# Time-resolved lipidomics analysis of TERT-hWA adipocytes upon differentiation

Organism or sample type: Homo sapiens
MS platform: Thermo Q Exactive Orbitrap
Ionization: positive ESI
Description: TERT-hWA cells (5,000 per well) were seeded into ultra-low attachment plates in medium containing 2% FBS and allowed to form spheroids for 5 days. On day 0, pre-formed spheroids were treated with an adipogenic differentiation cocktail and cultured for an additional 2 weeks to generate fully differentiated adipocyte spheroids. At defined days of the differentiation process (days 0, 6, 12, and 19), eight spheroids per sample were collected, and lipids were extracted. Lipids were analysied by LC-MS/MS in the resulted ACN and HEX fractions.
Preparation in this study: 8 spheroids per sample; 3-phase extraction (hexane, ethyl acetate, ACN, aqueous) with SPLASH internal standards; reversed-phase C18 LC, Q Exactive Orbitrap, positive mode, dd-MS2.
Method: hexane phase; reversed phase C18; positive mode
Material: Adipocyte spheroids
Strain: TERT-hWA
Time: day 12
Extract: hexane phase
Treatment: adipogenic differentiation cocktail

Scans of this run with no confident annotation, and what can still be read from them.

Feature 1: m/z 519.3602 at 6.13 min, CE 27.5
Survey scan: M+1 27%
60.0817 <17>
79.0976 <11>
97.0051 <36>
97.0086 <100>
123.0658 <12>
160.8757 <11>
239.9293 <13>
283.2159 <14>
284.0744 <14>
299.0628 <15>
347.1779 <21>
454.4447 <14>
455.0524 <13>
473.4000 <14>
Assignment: By mass alone: 123.0658 C4H11O4+, 60.0817 C3H10N+. No formula scored well. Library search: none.

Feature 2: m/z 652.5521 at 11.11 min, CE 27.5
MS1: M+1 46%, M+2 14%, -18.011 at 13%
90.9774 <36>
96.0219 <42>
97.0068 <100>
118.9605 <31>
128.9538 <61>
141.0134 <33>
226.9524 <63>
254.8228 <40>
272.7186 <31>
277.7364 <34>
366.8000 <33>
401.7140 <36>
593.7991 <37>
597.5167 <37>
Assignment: Likely inorganic or metal-containing ion. Estimated probability 0.65.

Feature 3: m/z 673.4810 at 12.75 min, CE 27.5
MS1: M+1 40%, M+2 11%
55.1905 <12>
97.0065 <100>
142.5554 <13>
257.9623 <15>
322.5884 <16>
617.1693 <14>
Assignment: The ion is C39H70KO6+. Another ion of the same compound would help confirm this.

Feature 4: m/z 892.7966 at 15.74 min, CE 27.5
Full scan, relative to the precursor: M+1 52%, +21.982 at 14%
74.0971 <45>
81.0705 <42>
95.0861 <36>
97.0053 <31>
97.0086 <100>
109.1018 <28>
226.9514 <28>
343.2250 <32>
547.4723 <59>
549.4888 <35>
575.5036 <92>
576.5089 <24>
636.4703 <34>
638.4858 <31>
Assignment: Tentative composition C55H106NO7+. This spectrum alone may not be enough to confirm it. Estimated probability 0.73.
Annotated peaks: 81.0705 C6H9+; 95.0861 C7H11+; 109.1018 C8H13+; 547.4723 C35H63O4+; 549.4888 C35H65O4+; 575.5036 C37H67O4+

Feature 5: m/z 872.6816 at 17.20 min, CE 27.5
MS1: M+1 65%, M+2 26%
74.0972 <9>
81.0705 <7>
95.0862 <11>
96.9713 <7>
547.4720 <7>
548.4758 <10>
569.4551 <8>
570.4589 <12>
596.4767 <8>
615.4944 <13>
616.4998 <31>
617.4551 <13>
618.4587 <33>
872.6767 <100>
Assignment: Tentative composition C55H92NaO6+. What was isolated is the M+1 isotope of that ion.

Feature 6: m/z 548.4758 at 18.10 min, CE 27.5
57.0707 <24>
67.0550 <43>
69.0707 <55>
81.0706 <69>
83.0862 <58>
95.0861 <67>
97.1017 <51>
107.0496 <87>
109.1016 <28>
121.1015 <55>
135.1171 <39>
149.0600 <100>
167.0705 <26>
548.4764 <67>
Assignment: Tentative composition C35H63O4+. The spectrum may be mixed.

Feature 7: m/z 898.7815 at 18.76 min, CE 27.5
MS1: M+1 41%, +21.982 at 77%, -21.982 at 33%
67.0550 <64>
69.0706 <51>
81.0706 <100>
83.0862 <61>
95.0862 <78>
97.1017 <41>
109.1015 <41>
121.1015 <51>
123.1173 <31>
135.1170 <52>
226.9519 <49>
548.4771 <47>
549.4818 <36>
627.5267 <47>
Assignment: Tentative composition C57H102NO6+. What was isolated is the M+2 isotope of that ion. Estimated probability 0.70.

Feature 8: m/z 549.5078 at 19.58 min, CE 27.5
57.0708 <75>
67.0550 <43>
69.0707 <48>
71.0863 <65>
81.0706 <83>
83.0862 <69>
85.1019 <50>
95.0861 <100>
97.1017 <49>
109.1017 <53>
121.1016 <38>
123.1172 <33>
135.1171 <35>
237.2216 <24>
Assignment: Likely Irganox 1076, CCCCCCCCCCCCCCCCCCOC(=O)CCc1cc(C(C)(C)C)c(O)c(C(C)(C)C)c1 or a close isomer (C35H62O3, [M+NH4]+). Class: Fatty Acyls. What was isolated is the M+1 isotope of that ion. Estimated probability 0.76. The spectrum may be mixed.

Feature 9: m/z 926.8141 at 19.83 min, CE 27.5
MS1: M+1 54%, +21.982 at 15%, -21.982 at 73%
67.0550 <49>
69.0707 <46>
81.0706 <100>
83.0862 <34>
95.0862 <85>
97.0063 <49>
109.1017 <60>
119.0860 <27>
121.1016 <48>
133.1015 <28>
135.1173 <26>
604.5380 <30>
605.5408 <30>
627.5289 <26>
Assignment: Tentative composition C59H108NO6+. Estimated probability 0.78.
Annotated peaks: 67.0550 C5H7+; 69.0707 C5H9+; 81.0706 C6H9+; 83.0862 C6H11+; 95.0862 C7H11+; 109.1017 C8H13+; 119.0860 C9H11+; 121.1016 C9H13+; 133.1015 C10H13+; 135.1173 C10H15+; 605.5408 C38H71NO4+•

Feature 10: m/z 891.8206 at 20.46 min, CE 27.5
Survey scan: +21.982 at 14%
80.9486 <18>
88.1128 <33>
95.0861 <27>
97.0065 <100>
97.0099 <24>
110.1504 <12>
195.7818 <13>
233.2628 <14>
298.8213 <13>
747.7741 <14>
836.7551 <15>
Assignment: Tentative composition C56H108NO6+. What was isolated is the M+1 isotope of that ion.

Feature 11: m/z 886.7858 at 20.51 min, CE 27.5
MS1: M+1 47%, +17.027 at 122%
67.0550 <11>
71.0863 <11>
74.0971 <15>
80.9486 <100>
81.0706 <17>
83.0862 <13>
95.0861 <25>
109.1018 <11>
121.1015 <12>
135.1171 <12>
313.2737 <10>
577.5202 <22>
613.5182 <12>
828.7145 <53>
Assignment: The ion is C56H104NO6+. Class: Glycerolipids. Estimated probability 0.94.
Annotated peaks: 67.0550 C5H7+; 71.0863 C5H11+; 81.0706 C6H9+; 83.0862 C6H11+; 95.0861 C7H11+; 109.1018 C8H13+; 121.1015 C9H13+; 135.1171 C10H15+; 313.2737 C19H37O3+; 577.5202 C37H69O4+; 828.7145 C52H94NO6+ (loss of C4H10)

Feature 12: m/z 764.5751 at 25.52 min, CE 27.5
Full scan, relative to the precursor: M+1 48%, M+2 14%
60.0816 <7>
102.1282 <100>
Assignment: By mass alone: 102.1282 C6H16N+, 60.0816 C3H10N+. No formula scored well. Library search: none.

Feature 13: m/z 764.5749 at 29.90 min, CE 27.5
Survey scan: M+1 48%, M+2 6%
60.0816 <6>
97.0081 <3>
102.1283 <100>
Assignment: By mass alone: 102.1283 C6H16N+, 60.0816 C3H10N+. No formula scored well. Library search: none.

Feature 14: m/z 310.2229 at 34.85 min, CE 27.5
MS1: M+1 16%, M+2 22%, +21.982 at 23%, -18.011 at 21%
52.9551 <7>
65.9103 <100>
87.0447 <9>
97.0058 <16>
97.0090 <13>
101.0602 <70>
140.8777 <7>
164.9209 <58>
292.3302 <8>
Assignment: By mass alone: 101.0602 C5H9O2+, 87.0447 C4H7O2+. No formula scored well. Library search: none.
